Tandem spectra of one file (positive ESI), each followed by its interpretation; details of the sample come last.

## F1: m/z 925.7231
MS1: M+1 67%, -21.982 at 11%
High, over 20% at m/z 645.4884	925.7292 [C59H98NaO6+ precursor].
Mid, 5 to 20% at m/z 67.0549 [C5H7+]	81.0701 [C6H9+]	91.9533	95.0864 [C7H11+]	337.2789	595.4741	599.5059	621.4866	643.4755	647.5033	671.5043.
Low, up to 5% at m/z 69.0702 [C5H9+]	83.0860 [C6H11+]	91.0549 [C7H7+]	93.0706 [C7H9+]	97.1021 [C7H13+]	102.8593	105.0704 [C8H9+]	107.0860 [C8H11+]	109.1019 [C8H13+]	119.0865 [C9H11+]	121.1024 [C9H13+]	135.1175 [C10H15+]	327.2314	573.4921 [C37H65O4+]	623.5044.
-> Tentative composition C59H98NaO6+. Observed at 1188 s. Energy setting: 27.5.

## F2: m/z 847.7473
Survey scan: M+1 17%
High, over 20% at m/z 67.0546 [C5H7+]	69.0701 [C5H9+]	71.0860 [C5H11+]	81.0701 [C6H9+]	82.0735	83.0857 [C6H11+]	91.9542	95.0859 [C7H11+]	96.0892	109.1016 [C8H13+]	123.1172 [C9H15+]	264.2409	548.4764	549.4805 [C34H63NO4+•]	550.4827 [C34H64NO4+]	601.5107 [C38H67NO4+•]	602.5151 [C38H68NO4+].
Mid, 5 to 20% at m/z 85.1014 [C6H13+]	93.0703 [C7H9+]	97.1014 [C7H13+]	107.0860 [C8H11+]	110.1052	121.1019 [C9H13+]	124.1208	135.1170 [C10H15+]	211.2065 [C14H27O+]	547.4705	600.5031.
-> Tentative composition C52H99N2O6+. This ion alone may not settle the call. Observed at 1189 s. Energy setting: 27.5.

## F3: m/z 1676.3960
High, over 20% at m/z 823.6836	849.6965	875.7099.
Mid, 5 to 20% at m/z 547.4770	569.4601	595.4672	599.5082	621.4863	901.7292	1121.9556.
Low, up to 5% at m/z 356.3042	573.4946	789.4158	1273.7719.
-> Ion formula C106H188NaO12+; adduct and structure open. This ion alone may not settle the call. Some main peaks are unassigned, so the spectrum may be mixed. Observed at 1189 s. Energy setting: 27.5.

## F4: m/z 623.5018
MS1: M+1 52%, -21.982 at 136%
High, over 20% at m/z 67.0546 [C5H7+]	69.0702 [C5H9+]	79.0546 [C6H7+]	81.0702 [C6H9+]	83.0858 [C6H11+]	91.0546 [C7H7+]	91.9485	93.0702 [C7H9+]	95.0859 [C7H11+]	105.0703 [C8H9+]	107.0860 [C8H11+]	109.1016 [C8H13+]	119.0858 [C9H11+]	121.1018 [C9H13+]	123.1173 [C9H15+]	131.0860 [C10H11+]	133.1015 [C10H13+]	147.1172 [C11H15+]	337.2748 [C21H37O3+]	623.5014 [C41H67O4+ precursor].
Mid, 5 to 20% at m/z 55.0547 [C4H7+]	71.0858 [C5H11+]	91.9549	97.1018 [C7H13+]	117.0702 [C9H9+]	135.1174 [C10H15+]	161.1332 [C12H17+]	203.1798 [C15H23+].
-> Tentative composition C41H67O4+. Observed at 1189 s. Energy setting: 27.5.

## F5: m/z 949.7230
High, over 20% at m/z 67.0546 [C5H7+]	69.0703 [C5H9+]	79.0544 [C6H7+]	81.0702 [C6H9+]	82.0733	83.0856 [C6H11+]	91.0545 [C7H7+]	93.0702 [C7H9+]	95.0858 [C7H11+]	96.0891	105.0702 [C8H9+]	107.0859 [C8H11+]	109.1016 [C8H13+]	119.0861 [C9H11+]	121.1016 [C9H13+]	123.1172 [C9H15+]	131.0858 [C10H11+]	133.1017 [C10H13+]	134.1051	203.1800 [C15H23+]	204.1844	337.2751	338.2780	339.2827	626.5191	627.5280	628.5305	949.7302 [C61H98NaO6+ precursor].
-> Tentative composition C61H98NaO6+. The spectrum may be mixed. Observed at 1189 s. Energy setting: 27.5.

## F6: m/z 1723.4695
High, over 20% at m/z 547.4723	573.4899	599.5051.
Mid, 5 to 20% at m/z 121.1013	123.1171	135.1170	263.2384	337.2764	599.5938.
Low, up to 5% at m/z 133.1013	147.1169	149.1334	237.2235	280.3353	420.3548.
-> Ion formula C110H196NO12+; adduct and structure open. This ion alone may not settle the call. Some main peaks are unassigned, so the spectrum may be mixed. Observed at 1190 s. Energy setting: 27.5.

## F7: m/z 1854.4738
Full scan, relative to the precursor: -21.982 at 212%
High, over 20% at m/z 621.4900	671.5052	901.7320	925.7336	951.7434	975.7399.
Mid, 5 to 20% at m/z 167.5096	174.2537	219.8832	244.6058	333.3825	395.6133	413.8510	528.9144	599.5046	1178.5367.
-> Tentative composition C122H197O12+. This ion alone may not settle the call. Some main peaks are unassigned, so the spectrum may be mixed. Observed at 1191 s. Energy setting: 27.5.

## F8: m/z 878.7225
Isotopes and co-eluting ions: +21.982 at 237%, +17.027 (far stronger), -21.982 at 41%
High, over 20% at m/z 91.9536	95.0860 [C7H11+]	878.7252 [C54H97NNaO6+ precursor].
Mid, 5 to 20% at m/z 67.0547 [C5H7+]	71.0860 [C5H11+]	81.0703 [C6H9+]	97.1015 [C7H13+]	109.1022 [C8H13+]	276.0685	575.4981	597.4761	598.4826	624.4944 [C38H67NNaO4+]	779.4365	823.5195	855.2040.
-> Tentative composition C54H97NNaO6+. This ion alone may not settle the call. Observed at 1192 s. Energy setting: 27.5.

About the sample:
Organism: Mus musculus
Acquired on: Thermo Q Exactive Orbitrap
Treatment: dimethyl fumarate
Medium: high-fat diet
Material: blood plasma
Sample: sample source: Plasma; diet: HFD; chromatography: Reversed phase; Thermo Acclaim C30 (150 x 2.1mm,3um)
Title: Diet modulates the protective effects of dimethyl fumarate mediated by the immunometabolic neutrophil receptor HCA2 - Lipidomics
